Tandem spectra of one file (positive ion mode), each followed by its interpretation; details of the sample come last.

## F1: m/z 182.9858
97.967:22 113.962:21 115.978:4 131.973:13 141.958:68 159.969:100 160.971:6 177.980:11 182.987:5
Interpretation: Likely inorganic or metal-containing ion. Eluted at 482 s.

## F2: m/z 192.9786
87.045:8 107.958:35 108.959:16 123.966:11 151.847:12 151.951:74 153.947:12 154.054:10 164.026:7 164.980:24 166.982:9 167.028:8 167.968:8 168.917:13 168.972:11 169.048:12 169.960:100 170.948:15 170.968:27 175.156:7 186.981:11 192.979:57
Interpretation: Likely inorganic or metal-containing ion. This scan alone may not settle the call. Eluted at 432 s.

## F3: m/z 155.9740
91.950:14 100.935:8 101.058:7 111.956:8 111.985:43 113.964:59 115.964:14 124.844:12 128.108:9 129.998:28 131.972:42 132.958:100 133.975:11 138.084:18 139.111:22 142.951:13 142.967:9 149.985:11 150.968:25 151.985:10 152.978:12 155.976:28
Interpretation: Likely inorganic or metal-containing ion. Eluted at 416 s.

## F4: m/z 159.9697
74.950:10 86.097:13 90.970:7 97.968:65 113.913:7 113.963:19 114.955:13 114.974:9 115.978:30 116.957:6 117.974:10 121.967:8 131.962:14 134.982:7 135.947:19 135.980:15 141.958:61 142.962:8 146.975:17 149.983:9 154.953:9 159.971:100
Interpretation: Best ion formula, uncertain: C4H2NO4S+. The call may need more than this one scan. Eluted at 495 s.
Peaks:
  97.968 = C3NOS+ loss of CH2O3
  113.963 = C3NO2S+ loss of CH2O2
  115.978 = C3H2NO2S+ loss of CO2
  141.958 = C4NO3S+ loss of H2O
  159.971 = C4H2NO4S+ (precursor)

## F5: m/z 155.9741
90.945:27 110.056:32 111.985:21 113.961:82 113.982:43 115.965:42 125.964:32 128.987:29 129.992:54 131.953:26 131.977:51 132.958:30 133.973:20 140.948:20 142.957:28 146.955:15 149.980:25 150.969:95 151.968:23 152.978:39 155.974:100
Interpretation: Neutral losses: CH2O to 125.964, CO2 to 111.985. Eluted at 451 s.

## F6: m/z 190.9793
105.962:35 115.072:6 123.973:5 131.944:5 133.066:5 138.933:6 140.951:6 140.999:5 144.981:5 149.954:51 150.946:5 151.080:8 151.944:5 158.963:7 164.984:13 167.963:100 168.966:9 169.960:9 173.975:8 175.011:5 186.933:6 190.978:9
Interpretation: Likely inorganic or metal-containing ion. Eluted at 510 s.

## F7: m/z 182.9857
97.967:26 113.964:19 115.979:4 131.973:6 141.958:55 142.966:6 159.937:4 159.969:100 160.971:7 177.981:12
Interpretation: Likely inorganic or metal-containing ion. Eluted at 516 s.

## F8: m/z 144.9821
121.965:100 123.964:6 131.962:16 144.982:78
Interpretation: Likely inorganic or metal-containing ion. Eluted at 414 s.

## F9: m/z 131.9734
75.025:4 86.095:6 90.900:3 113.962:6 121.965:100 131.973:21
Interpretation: Likely inorganic or metal-containing ion. Eluted at 480 s.

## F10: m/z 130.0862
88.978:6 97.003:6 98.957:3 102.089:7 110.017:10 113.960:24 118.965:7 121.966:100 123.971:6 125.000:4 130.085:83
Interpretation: Best ion formula, uncertain: C6H12NO2+. This scan alone may not settle the call. Eluted at 452 s.

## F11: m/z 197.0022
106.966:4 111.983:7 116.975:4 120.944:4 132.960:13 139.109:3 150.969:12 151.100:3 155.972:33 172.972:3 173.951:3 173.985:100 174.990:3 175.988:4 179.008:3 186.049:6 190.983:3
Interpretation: Likely inorganic or metal-containing ion. Eluted at 460 s.

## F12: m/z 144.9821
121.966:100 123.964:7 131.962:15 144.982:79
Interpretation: Likely inorganic or metal-containing ion. Eluted at 479 s.

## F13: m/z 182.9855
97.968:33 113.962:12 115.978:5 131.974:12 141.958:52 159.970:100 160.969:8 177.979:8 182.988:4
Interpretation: Likely inorganic or metal-containing ion. Eluted at 415 s.

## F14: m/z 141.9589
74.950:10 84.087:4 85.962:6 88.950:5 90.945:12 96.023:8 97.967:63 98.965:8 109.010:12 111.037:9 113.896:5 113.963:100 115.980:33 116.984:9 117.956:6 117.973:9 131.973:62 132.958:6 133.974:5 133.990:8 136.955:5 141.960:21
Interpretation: Likely inorganic or metal-containing ion. Eluted at 415 s.

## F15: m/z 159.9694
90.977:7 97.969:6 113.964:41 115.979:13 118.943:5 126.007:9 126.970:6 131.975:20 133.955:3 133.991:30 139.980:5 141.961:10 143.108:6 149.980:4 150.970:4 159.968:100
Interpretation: Likely inorganic or metal-containing ion. Eluted at 430 s.

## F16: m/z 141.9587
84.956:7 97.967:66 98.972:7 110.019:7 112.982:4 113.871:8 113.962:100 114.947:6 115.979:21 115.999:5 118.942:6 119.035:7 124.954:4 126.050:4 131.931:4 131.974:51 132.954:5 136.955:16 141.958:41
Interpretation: Likely inorganic or metal-containing ion. Eluted at 484 s.

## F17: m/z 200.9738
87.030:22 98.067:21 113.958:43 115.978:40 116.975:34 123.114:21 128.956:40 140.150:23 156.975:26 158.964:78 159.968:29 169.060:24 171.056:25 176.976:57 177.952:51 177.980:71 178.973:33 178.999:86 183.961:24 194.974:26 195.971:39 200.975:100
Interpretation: Neutral losses: C2H2O to 158.964. Eluted at 490 s.

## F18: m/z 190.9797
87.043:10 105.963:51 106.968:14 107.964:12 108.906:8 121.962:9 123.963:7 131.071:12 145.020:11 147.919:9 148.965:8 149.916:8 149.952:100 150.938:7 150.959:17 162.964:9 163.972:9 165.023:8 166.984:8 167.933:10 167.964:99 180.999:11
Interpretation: Likely inorganic or metal-containing ion. Eluted at 434 s.

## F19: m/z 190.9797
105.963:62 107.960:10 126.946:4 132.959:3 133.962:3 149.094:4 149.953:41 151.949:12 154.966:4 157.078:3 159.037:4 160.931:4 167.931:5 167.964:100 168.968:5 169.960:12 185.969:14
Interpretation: Likely inorganic or metal-containing ion. Eluted at 464 s.

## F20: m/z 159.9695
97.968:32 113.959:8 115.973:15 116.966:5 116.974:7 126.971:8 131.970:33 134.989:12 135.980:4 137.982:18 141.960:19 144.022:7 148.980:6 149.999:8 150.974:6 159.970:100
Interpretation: Best ion formula, uncertain: C4H2NO4S+. The call may need more than this one scan. Eluted at 460 s.

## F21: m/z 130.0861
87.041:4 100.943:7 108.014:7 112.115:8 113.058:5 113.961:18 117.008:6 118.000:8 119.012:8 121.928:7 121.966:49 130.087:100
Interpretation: Best ion formula, uncertain: C6H12NO2+. Eluted at 417 s.

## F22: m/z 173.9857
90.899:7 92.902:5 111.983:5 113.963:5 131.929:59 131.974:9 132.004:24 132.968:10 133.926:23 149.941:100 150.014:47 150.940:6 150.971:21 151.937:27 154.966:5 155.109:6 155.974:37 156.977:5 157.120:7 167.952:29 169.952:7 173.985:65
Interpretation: Likely inorganic or metal-containing ion. Eluted at 477 s.

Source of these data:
Mass spectrometer: maXis
Run type: blank
Title: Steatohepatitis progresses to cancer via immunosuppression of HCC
Keywords: HCC, NAFLD, NASH
